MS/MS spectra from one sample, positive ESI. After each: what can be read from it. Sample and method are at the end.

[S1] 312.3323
strong (>30%): 85.064 [C5H9O+] 86.061 [C4H8NO+] 88.076 [C4H10NO+] 95.084 [C7H11+] 102.091 [C5H12NO+] 116.108 [C6H14NO+] 135.118
Result: Tentative composition C20H42NO+. Estimated probability 0.60. Retention time: 9.2 min.

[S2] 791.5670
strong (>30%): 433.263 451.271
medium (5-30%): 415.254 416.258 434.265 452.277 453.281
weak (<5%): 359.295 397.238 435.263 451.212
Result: Tentative composition C48H80KO6+. This ion alone may not settle the call. Much of the strong signal is not assigned to this ion. Retention time: 6.9 min.

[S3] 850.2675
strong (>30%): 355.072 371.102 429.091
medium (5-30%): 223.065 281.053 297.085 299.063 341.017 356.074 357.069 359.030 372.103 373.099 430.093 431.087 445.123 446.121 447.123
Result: Reads as siloxane background ion. Estimated probability 0.95. Retention time: 10.4 min.

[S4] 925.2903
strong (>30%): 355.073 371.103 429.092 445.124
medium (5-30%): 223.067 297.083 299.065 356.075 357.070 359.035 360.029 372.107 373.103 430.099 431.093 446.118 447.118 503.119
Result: Reads as siloxane background ion. Estimated probability 0.95. Retention time: 10.9 min.

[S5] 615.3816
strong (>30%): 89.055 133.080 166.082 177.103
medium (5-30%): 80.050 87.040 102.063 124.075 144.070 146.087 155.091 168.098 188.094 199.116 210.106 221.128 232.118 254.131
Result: Tentative composition C32H55O11+. This scan alone may not settle the call. Much of the strong signal is not assigned to this ion. Retention time: 4.7 min.

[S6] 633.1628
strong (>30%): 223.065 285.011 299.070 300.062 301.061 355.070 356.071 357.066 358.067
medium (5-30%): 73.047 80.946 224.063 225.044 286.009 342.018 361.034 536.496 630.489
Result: Reads as siloxane background ion. This scan alone may not settle the call. Estimated probability 0.93. Retention time: 9.0 min.

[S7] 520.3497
strong (>30%): 104.108 [C5H14NO+] 184.074
medium (5-30%): 86.098 [C5H12N+] 125.001 185.080 [C9H13O4+] 502.324 [C26H49NO6P+ (H2O lost)] 517.350 520.343 [C26H51NO7P+ (precursor)]
weak (<5%): 151.147 [C11H19+] 165.090 186.076
Result: Likely formula C26H50NO7P ([M+H]+, ion C26H51NO7P+). Likely class: Glycerophospholipids. Estimated probability 0.96. Retention time: 6.3 min.

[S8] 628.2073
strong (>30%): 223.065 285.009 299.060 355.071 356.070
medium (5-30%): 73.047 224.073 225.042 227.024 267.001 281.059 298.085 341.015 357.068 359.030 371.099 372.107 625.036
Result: Reads as siloxane background ion. Estimated probability 0.95. Retention time: 9.0 min.

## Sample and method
Source: Homo sapiens
Instrument: maXis
Preparation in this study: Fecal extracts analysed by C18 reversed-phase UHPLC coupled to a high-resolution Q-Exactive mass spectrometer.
Material: feces
Clinical group: Crohn's disease
Dataset: IBD Severity Part 2 Human Samples
